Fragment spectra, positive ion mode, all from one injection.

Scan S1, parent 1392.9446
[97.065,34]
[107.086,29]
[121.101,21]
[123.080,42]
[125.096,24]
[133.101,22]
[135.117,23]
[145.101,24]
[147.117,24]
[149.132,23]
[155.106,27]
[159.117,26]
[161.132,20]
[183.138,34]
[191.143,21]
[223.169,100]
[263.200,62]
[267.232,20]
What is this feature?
Best ion formula, uncertain: C77H134NO20+. Elutes at 16.1 min.
Peak assignments: m/z 97.065 C6H9O+ | m/z 107.086 C8H11+ | m/z 121.101 C9H13+ | m/z 123.080 C8H11O+ | m/z 125.096 C8H13O+ | m/z 133.101 C10H13+ | m/z 135.117 C10H15+ | m/z 145.101 C11H13+ | m/z 147.117 C11H15+ | m/z 149.132 C11H17+ | m/z 155.106 C9H15O2+ | m/z 159.117 C12H15+ | m/z 161.132 C12H17+ | m/z 267.232 C17H31O2+

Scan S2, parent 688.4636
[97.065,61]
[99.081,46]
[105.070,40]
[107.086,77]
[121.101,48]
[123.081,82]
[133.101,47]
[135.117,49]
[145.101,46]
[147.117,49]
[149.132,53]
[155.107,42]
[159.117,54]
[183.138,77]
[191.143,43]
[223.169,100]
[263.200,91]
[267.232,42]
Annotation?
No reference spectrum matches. No formula scored well. Small ions: 145.101 C11H13+, 135.117 C10H15+, 133.101 C10H13+, 121.101 C9H13+, 107.086 C8H11+, 105.070 C8H9+, 99.081 C6H11O+, 97.065 C6H9O+. Elutes at 16.1 min.

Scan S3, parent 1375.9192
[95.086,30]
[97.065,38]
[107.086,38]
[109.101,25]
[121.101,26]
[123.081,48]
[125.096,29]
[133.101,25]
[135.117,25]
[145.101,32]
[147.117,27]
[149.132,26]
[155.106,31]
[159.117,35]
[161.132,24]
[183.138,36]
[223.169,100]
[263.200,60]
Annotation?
Best ion formula, uncertain: C77H131O20+. Elutes at 16.1 min.
Peak assignments: m/z 95.086 C7H11+ | m/z 97.065 C6H9O+ | m/z 107.086 C8H11+ | m/z 109.101 C8H13+ | m/z 121.101 C9H13+ | m/z 123.081 C8H11O+ | m/z 125.096 C8H13O+ | m/z 133.101 C10H13+ | m/z 135.117 C10H15+ | m/z 145.101 C11H13+ | m/z 147.117 C11H15+ | m/z 149.132 C11H17+ | m/z 155.106 C9H15O2+ | m/z 159.117 C12H15+ | m/z 161.132 C12H17+ | m/z 183.138 C11H19O2+

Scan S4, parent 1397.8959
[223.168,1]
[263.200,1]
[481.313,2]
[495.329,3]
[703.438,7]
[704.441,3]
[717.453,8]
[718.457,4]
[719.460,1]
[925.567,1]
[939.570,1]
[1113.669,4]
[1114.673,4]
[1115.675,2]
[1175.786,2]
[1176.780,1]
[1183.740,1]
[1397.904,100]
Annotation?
Likely formula C77H130O20 ([M+Na]+, ion C77H130NaO20+). Elutes at 16.1 min.
Peak assignments: m/z 223.168 C12H24NaO2+ | m/z 263.200 C15H28NaO2+ | m/z 481.313 C34H41O2+ | m/z 495.329 C35H43O2+ | m/z 1113.669 C60H98NaO17+ | m/z 1114.673 C58H98O20+• | m/z 1397.904 C77H130NaO20+ precursor
Chance of each structure for C77H130O20 [M+Na]+: Swinholide B, COC1CC(O)CC(O)C(C)C(C(C)C(O)C(C)CCC2CC(OC)CC(C)O2)OC(=O)C=CC(C)=CCC(O)CC2CC=CC(CC(OC)C(C)C(O)CC(O)C(C)C(C(C)C(O)C(C)CCC3CC(OC)CC(C)O3)OC(=O)C=CC(C)=CCC(O)CC3CC=CC(C1)O3)O2 0.06 | COC1CC(C)OC(CCC(C)C(O)C(C)C2CC(O)CC(O)C(C)C(OC)CC3CC=CC(CC(O)CC=C(C)C=CC(=O)OC(C(C)CCC4CC(OC)CC(C)O4)C(C)C(O)C(C)C(O)CC(O)C(C)C(OC)CC4CC=CC(CC(O)CC=C(C)C=CC(=O)O2)O4)O3)C1 0.06 | Swinholide C/G, COC1CC(C)OC(CCC(C)C(O)C(C)C2OC(=O)C=CC(C)=CCC(O)CC3C=CCC(CC(OC)C(C)C(O)CC(O)C(C)C(C(C)C(O)C(C)CCC4CC(O)CC(C)O4)OC(=O)C=CC(C)=CCC(O)CC4C=CCC(CC(OC)C(C)C(O)CC(O)C2C)O4)O3)C1 0.06 | swinholide G, COC1CC(C)OC(CCC(C)C(O)C(C)C2CC(O)CC(O)C(C)C(OC)CC3CC=CC(CC(O)CC=C(C)C=CC(=O)OC(C(C)C(O)C(C)CCC4CC(OC)CC(C)O4)C(C)C(O)CC(O)C(C)C(OC)CC4CC=CC(CC(O)CC=C(C)C=CC(=O)O2)O4)O3)C1 0.06 | swinholide D, COC1CC(C)OC(CCC(C)C(O)C(C)C2OC(=O)C=CC(C)=CCC(O)CC3C=CCC(CC(OC)C(C)C(O)CC(O)C(C)C(C(C)C(O)C(C)CCC4CC(OC)CC(C)O4)OC(=O)C=CC(C)=CCC(O)CC4C=CCC(CC(O)C(C)C(O)CC(O)C2C)O4)O3)C1 0.03 | other 0.73

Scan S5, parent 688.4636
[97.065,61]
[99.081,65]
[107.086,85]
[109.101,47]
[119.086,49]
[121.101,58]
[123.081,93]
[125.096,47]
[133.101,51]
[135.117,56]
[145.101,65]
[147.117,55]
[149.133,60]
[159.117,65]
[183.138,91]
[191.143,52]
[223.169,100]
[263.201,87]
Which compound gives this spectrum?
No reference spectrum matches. No formula scored well. Small ions: 149.133 C11H17+, 145.101 C11H13+, 135.117 C10H15+, 133.101 C10H13+, 121.101 C9H13+, 119.086 C9H11+, 109.101 C8H13+, 107.086 C8H11+, 99.081 C6H11O+, 97.065 C6H9O+. Elutes at 16.1 min.

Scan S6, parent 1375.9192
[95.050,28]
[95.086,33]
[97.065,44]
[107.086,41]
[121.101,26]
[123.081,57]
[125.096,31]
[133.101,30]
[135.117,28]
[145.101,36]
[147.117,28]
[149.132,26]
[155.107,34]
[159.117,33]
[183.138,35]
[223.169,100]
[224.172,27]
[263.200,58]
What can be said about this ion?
Best ion formula, uncertain: C77H131O20+. Elutes at 16.1 min.
Peak assignments: m/z 95.050 C6H7O+ | m/z 95.086 C7H11+ | m/z 97.065 C6H9O+ | m/z 107.086 C8H11+ | m/z 121.101 C9H13+ | m/z 123.081 C8H11O+ | m/z 125.096 C8H13O+ | m/z 133.101 C10H13+ | m/z 135.117 C10H15+ | m/z 145.101 C11H13+ | m/z 147.117 C11H15+ | m/z 149.132 C11H17+ | m/z 155.107 C9H15O2+ | m/z 159.117 C12H15+ | m/z 183.138 C11H19O2+

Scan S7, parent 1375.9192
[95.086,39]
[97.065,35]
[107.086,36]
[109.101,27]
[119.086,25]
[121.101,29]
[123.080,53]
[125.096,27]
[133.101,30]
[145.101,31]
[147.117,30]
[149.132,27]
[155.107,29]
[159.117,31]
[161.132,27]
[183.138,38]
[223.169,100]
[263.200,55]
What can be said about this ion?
Best ion formula, uncertain: C77H131O20+. Elutes at 16.2 min.
Peak assignments: m/z 95.086 C7H11+ | m/z 97.065 C6H9O+ | m/z 107.086 C8H11+ | m/z 109.101 C8H13+ | m/z 119.086 C9H11+ | m/z 121.101 C9H13+ | m/z 123.080 C8H11O+ | m/z 125.096 C8H13O+ | m/z 133.101 C10H13+ | m/z 145.101 C11H13+ | m/z 147.117 C11H15+ | m/z 149.132 C11H17+ | m/z 155.107 C9H15O2+ | m/z 159.117 C12H15+ | m/z 161.132 C12H17+ | m/z 183.138 C11H19O2+

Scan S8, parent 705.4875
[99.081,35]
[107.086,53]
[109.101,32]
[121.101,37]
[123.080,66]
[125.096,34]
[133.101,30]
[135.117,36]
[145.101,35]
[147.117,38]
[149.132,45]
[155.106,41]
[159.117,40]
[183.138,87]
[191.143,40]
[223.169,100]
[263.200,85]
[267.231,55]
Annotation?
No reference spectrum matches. No formula scored well. Small ions: 145.101 C11H13+, 135.117 C10H15+, 133.101 C10H13+, 121.101 C9H13+, 109.101 C8H13+, 107.086 C8H11+, 99.081 C6H11O+. Elutes at 16.2 min.

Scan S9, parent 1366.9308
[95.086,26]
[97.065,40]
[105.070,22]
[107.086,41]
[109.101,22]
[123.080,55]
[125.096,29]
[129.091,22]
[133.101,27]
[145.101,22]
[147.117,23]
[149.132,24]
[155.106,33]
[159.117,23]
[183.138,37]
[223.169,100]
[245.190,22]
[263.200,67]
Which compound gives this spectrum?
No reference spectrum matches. No formula scored well. Small ions: 159.117 C12H15+, 149.132 C11H17+, 147.117 C11H15+, 109.101 C8H13+, 107.086 C8H11+, 105.070 C8H9+, 97.065 C6H9O+, 95.086 C7H11+. Elutes at 16.2 min.

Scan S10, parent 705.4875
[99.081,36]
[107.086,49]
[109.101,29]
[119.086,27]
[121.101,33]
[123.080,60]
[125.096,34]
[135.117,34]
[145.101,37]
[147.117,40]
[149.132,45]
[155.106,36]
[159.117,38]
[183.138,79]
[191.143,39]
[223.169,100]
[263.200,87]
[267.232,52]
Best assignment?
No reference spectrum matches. No formula scored well. Small ions: 149.132 C11H17+, 145.101 C11H13+, 135.117 C10H15+, 121.101 C9H13+, 119.086 C9H11+, 109.101 C8H13+, 107.086 C8H11+, 99.081 C6H11O+. Elutes at 16.2 min.

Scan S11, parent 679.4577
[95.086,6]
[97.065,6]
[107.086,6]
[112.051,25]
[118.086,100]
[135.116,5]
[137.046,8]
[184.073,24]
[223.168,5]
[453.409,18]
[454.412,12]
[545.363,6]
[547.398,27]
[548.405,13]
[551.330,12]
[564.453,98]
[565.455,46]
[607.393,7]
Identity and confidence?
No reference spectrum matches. No formula scored well. Small ions: 118.086 C5H12NO2+, 112.051 C4H6N3O+, 107.086 C8H11+, 97.065 C6H9O+, 95.086 C7H11+. Elutes at 16.2 min.

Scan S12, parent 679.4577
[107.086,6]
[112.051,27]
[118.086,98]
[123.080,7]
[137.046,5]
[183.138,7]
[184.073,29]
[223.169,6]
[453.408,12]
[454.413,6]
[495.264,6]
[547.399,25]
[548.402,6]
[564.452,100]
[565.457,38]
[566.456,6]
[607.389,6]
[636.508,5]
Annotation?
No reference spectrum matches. No formula scored well. Small ions: 137.046 C5H5N4O+, 118.086 C5H12NO2+, 112.051 C4H6N3O+, 107.086 C8H11+. Elutes at 16.2 min.

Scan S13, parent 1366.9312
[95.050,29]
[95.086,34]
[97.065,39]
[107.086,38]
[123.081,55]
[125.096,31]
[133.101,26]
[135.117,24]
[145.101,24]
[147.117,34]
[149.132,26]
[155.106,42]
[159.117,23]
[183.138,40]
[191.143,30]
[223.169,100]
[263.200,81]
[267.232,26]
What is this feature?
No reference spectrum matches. No formula scored well. Small ions: 149.132 C11H17+, 147.117 C11H15+, 145.101 C11H13+, 135.117 C10H15+, 133.101 C10H13+, 107.086 C8H11+, 97.065 C6H9O+, 95.086 C7H11+, 95.050 C6H7O+. Elutes at 16.2 min.

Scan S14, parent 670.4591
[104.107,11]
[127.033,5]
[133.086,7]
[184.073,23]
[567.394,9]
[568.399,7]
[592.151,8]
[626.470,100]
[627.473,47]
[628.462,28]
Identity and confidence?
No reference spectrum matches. No formula scored well. Precursor loses CO2 to 626.470. Small ions: 104.107 C5H14NO+. Elutes at 16.2 min.

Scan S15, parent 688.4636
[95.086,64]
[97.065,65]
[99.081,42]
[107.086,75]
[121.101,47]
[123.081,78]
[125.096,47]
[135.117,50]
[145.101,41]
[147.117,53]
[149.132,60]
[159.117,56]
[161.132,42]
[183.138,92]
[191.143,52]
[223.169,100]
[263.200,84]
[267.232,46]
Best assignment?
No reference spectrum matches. No formula scored well. Small ions: 149.132 C11H17+, 145.101 C11H13+, 135.117 C10H15+, 121.101 C9H13+, 107.086 C8H11+, 99.081 C6H11O+, 97.065 C6H9O+, 95.086 C7H11+. Elutes at 16.2 min.

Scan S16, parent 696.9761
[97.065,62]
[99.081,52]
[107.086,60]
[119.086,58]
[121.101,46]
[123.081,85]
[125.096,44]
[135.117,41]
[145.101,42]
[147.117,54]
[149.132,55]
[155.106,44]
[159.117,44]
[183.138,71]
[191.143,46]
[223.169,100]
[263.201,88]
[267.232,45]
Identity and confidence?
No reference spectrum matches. No formula scored well. Small ions: 145.101 C11H13+, 135.117 C10H15+, 121.101 C9H13+, 119.086 C9H11+, 107.086 C8H11+, 99.081 C6H11O+, 97.065 C6H9O+. Elutes at 16.2 min.

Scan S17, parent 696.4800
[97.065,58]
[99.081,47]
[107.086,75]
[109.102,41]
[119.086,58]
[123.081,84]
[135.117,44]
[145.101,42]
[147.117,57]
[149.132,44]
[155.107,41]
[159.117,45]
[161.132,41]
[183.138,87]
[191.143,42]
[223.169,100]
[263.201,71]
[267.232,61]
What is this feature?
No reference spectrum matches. Formula candidates: C37H66N3O9+ 0.15. Small ions: 159.117 C12H15+, 149.132 C11H17+, 147.117 C11H15+, 145.101 C11H13+, 135.117 C10H15+, 119.086 C9H11+, 109.102 C8H13+, 107.086 C8H11+, 99.081 C6H11O+, 97.065 C6H9O+. Elutes at 16.2 min.

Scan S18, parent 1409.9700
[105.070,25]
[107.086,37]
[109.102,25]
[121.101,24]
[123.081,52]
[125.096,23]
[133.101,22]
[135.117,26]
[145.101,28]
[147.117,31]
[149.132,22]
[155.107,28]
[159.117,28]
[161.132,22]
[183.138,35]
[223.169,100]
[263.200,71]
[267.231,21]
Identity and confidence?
Best ion formula, uncertain: C77H137N2O20+. Another ion of the same compound would help confirm this. Elutes at 16.2 min.
Peak assignments: m/z 105.070 C8H9+ | m/z 107.086 C8H11+ | m/z 109.102 C8H13+ | m/z 121.101 C9H13+ | m/z 123.081 C8H11O+ | m/z 125.096 C8H13O+ | m/z 133.101 C10H13+ | m/z 135.117 C10H15+ | m/z 145.101 C11H13+ | m/z 147.117 C11H15+ | m/z 149.132 C11H17+ | m/z 155.107 C9H15O2+ | m/z 159.117 C12H15+ | m/z 161.132 C12H17+ | m/z 183.138 C11H19O2+

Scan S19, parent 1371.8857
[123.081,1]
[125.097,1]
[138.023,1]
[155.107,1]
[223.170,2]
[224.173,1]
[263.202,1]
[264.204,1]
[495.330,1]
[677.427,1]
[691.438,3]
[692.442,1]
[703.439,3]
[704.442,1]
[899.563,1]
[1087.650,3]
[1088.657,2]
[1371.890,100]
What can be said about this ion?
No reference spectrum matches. No formula scored well. Small ions: 125.097 C8H13O+, 123.081 C8H11O+. Elutes at 16.2 min.

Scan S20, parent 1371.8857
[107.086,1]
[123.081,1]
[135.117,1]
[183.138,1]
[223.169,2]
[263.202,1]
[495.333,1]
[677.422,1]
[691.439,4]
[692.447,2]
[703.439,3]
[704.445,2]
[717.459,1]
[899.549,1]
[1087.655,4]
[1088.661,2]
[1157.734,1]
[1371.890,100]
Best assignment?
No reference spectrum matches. No formula scored well. Small ions: 135.117 C10H15+, 107.086 C8H11+. Elutes at 16.2 min.

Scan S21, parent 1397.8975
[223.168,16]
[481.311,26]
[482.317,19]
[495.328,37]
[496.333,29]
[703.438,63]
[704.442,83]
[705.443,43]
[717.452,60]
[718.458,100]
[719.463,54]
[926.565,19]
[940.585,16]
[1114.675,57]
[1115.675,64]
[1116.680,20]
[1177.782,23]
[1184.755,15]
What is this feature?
Best ion formula, uncertain: C77H130NaO20+. Some main peaks are unassigned, so the spectrum may be mixed. Elutes at 16.3 min.

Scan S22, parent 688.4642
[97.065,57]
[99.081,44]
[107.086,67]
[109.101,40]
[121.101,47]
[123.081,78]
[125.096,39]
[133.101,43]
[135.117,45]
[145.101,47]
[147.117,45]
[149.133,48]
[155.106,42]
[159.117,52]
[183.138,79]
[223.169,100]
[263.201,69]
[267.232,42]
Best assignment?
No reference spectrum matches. No formula scored well. Small ions: 149.133 C11H17+, 147.117 C11H15+, 145.101 C11H13+, 135.117 C10H15+, 133.101 C10H13+, 121.101 C9H13+, 109.101 C8H13+, 107.086 C8H11+, 99.081 C6H11O+, 97.065 C6H9O+. Elutes at 16.3 min.

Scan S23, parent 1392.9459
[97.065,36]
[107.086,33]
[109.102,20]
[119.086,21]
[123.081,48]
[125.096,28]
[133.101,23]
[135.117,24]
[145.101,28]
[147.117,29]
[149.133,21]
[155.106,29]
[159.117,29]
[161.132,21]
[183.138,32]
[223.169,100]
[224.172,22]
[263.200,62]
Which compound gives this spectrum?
Best ion formula, uncertain: C77H134NO20+. Elutes at 16.3 min.
Peak assignments: m/z 97.065 C6H9O+ | m/z 107.086 C8H11+ | m/z 109.102 C8H13+ | m/z 119.086 C9H11+ | m/z 123.081 C8H11O+ | m/z 125.096 C8H13O+ | m/z 133.101 C10H13+ | m/z 135.117 C10H15+ | m/z 145.101 C11H13+ | m/z 147.117 C11H15+ | m/z 149.133 C11H17+ | m/z 155.106 C9H15O2+ | m/z 159.117 C12H15+ | m/z 161.132 C12H17+ | m/z 183.138 C11H19O2+

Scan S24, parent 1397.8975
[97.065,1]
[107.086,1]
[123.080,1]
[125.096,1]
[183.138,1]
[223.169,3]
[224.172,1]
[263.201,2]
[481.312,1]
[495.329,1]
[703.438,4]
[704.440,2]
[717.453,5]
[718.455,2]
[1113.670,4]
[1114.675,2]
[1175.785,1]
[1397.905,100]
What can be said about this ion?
Likely formula C77H130O20 ([M+Na]+, ion C77H130NaO20+). This scan alone may not settle the call. Elutes at 16.3 min.
Peak assignments: m/z 97.065 C6H9O+ | m/z 107.086 C8H11+ | m/z 123.080 C8H11O+ | m/z 125.096 C8H13O+ | m/z 183.138 C11H19O2+ | m/z 223.169 C14H23O2+ | m/z 263.201 C17H27O2+ | m/z 495.329 C35H43O2+ | m/z 1113.670 C60H98NaO17+ | m/z 1397.905 C77H130NaO20+ precursor
Chance of each structure for C77H130O20 [M+Na]+: COC1CC(C)OC(CCC(C)C(O)C(C)C2CC(O)CC(O)C(C)C(OC)CC3CC=CC(CC(O)CC=C(C)C=CC(=O)OC(C(C)CCC4CC(OC)CC(C)O4)C(C)C(O)C(C)C(O)CC(O)C(C)C(OC)CC4CC=CC(CC(O)CC=C(C)C=CC(=O)O2)O4)O3)C1 0.16 | Swinholide B, COC1CC(O)CC(O)C(C)C(C(C)C(O)C(C)CCC2CC(OC)CC(C)O2)OC(=O)C=CC(C)=CCC(O)CC2CC=CC(CC(OC)C(C)C(O)CC(O)C(C)C(C(C)C(O)C(C)CCC3CC(OC)CC(C)O3)OC(=O)C=CC(C)=CCC(O)CC3CC=CC(C1)O3)O2 0.10 | swinholide G, COC1CC(C)OC(CCC(C)C(O)C(C)C2CC(O)CC(O)C(C)C(OC)CC3CC=CC(CC(O)CC=C(C)C=CC(=O)OC(C(C)C(O)C(C)CCC4CC(OC)CC(C)O4)C(C)C(O)CC(O)C(C)C(OC)CC4CC=CC(CC(O)CC=C(C)C=CC(=O)O2)O4)O3)C1 0.08 | Swinholide C/G, COC1CC(C)OC(CCC(C)C(O)C(C)C2OC(=O)C=CC(C)=CCC(O)CC3C=CCC(CC(OC)C(C)C(O)CC(O)C(C)C(C(C)C(O)C(C)CCC4CC(O)CC(C)O4)OC(=O)C=CC(C)=CCC(O)CC4C=CCC(CC(OC)C(C)C(O)CC(O)C2C)O4)O3)C1 0.07 | other 0.59

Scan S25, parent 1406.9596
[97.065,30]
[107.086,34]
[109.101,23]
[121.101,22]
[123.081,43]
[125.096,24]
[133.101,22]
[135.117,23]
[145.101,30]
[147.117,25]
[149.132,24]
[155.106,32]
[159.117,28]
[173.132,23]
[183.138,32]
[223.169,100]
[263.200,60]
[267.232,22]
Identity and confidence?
Best ion formula, uncertain: C78H136NO20+. Elutes at 16.3 min.
Peak assignments: m/z 97.065 C6H9O+ | m/z 107.086 C8H11+ | m/z 109.101 C8H13+ | m/z 121.101 C9H13+ | m/z 123.081 C8H11O+ | m/z 125.096 C8H13O+ | m/z 133.101 C10H13+ | m/z 135.117 C10H15+ | m/z 145.101 C11H13+ | m/z 147.117 C11H15+ | m/z 149.132 C11H17+ | m/z 155.106 C9H15O2+ | m/z 159.117 C12H15+ | m/z 173.132 C13H17+ | m/z 183.138 C11H19O2+ | m/z 267.232 C17H31O2+

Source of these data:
Sample origin: Theonella swinhoei
MS platform: Q Exactive
Preparation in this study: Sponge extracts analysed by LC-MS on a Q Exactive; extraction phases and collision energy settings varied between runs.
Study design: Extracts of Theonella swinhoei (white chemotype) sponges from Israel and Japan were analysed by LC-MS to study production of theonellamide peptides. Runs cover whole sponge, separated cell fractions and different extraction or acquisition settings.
Material: sponge tissue
Title: Theonella swinhoei (white chemotype)
Accession: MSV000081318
